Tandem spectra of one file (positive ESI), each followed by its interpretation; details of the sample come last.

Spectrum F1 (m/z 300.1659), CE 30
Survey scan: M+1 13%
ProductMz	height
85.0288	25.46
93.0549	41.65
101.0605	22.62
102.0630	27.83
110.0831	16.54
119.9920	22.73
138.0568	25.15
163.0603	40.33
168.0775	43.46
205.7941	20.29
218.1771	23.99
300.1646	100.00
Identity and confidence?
Tentative composition C11H26NO8+. This scan alone may not settle the call. Confidence 0.80. RT = 463 s.
Fragment ions: 85.0288 = C4H5O2+ | 93.0549 = C3H9O3+ | 101.0605 = C5H9O2+ | 163.0603 = C6H11O5+ | 168.0775 = C9H12O3+• | 300.1646 = C11H26NO8+ (precursor)

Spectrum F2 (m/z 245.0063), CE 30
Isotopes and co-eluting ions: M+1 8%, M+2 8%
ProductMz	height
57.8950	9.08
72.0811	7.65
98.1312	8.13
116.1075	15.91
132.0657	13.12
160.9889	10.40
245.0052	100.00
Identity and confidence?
Ion formula C7H10KO7+; adduct and structure open. This ion alone may not settle the call. RT = 466 s

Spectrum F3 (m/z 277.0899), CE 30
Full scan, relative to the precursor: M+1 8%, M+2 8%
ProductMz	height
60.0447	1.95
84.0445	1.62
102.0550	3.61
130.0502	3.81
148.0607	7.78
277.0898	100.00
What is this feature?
Ion formula C9H18NaO8+; adduct and structure open. This ion alone may not settle the call. RT = 466 s

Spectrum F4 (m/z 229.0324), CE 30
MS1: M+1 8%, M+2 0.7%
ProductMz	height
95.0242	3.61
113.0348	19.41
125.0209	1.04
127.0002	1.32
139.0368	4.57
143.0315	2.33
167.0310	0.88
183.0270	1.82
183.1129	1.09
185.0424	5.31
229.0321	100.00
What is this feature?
Ion C7H10NaO7+, likely [M+Na]+ of C7H10O7; structure open. RT = 466 s

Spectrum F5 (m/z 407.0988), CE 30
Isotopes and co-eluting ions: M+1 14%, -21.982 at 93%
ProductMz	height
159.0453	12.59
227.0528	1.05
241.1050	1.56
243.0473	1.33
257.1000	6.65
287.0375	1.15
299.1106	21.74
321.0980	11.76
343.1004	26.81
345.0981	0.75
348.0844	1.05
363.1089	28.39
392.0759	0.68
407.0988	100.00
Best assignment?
Ion C14H24NaO10S+, likely [M+Na]+ of C14H24O10S; structure open. Confidence 0.71. RT = 462 s.
Fragment ions: 241.1050 = C10H18NaO5+ | 243.0473 = C8H12NaO7+ | 257.1000 = C10H18NaO6+ | 287.0375 = C9H12NaO9+ | 299.1106 = C12H20NaO7+ | 321.0980 = C11H22NaO7S+ (loss of C3H2O3) | 343.1004 = C13H20NaO9+ (loss of CH4OS) | 363.1089 = C13H24NaO8S+ (loss of CO2) | 407.0988 = C14H24NaO10S+ (precursor)

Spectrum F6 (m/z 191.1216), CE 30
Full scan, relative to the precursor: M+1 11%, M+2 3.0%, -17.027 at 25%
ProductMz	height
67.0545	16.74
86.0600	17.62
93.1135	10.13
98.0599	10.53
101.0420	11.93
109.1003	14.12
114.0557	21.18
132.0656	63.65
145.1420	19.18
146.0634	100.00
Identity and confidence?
Ion C8H19N2OS+, likely [M+H]+ of C8H18N2OS; structure open. This scan alone may not settle the call. Confidence 0.83. RT = 466 s.
Fragment ions: 67.0545 = C5H7+ | 86.0600 = C4H8NO+ | 98.0599 = C5H8NO+ (loss of C3H11NS) | 101.0420 = C5H9S+ (loss of C3H10N2O) | 109.1003 = C8H13+ (loss of H6N2OS) | 146.0634 = C6H12NOS+ (loss of C2H7N)

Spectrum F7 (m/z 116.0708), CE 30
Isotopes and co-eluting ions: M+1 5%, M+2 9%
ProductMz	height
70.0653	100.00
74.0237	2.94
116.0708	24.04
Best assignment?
Ion formula C5H10NO2+; adduct and structure open. May be an in-source fragment. Confidence 1.00. RT = 463 s.
Fragment ions: 70.0653 = C4H8N+ (loss of CH2O2) | 116.0708 = C5H10NO2+ (precursor)

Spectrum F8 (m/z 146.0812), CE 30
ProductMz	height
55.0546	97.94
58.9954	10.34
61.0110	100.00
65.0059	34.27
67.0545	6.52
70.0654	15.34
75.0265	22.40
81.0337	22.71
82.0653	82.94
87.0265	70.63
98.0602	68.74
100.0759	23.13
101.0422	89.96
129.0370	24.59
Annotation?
Ion formula C6H12NO3+; adduct and structure open. The spectrum may be mixed. RT = 465 s

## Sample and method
Source: Arabidopsis thaliana
Acquired on: Thermo Q Exactive HF hybrid Orbitrap
This injection: method: HILIC amide, positive mode; material: plant tissue
Dataset: Arabidopsis Nit1 knockout metabolomics
